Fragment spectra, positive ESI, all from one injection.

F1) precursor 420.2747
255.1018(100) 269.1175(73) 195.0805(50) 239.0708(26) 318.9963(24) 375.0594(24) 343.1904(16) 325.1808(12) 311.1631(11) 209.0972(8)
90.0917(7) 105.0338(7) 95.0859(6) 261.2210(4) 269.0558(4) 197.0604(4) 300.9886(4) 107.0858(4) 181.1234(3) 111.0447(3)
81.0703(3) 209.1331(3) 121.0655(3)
Ion formula probably C24H38NO5+. Some main peaks are unassigned, so the spectrum may be mixed. Elutes at 10.3 min.

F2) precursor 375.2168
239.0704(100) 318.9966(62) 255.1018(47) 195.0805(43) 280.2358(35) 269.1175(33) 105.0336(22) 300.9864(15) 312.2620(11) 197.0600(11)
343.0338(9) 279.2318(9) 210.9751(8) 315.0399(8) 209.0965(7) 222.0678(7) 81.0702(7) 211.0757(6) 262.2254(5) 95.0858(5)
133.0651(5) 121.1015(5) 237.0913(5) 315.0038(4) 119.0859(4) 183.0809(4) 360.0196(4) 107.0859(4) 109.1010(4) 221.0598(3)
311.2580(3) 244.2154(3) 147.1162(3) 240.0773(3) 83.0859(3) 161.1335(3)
Ion formula probably C22H31O5+. Some main peaks are unassigned, so the spectrum may be mixed. Elutes at 10.3 min.

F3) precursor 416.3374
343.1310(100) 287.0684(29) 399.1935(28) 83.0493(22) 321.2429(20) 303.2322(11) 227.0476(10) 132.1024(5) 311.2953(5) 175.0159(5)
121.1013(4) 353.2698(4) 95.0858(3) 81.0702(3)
Ion formula probably C23H46NO5+. Another ion of the same compound would help confirm this. Some main peaks are unassigned, so the spectrum may be mixed. Elutes at 10.3 min.

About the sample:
Source given for the study: environmental samples
Instrument: Q Exactive
Study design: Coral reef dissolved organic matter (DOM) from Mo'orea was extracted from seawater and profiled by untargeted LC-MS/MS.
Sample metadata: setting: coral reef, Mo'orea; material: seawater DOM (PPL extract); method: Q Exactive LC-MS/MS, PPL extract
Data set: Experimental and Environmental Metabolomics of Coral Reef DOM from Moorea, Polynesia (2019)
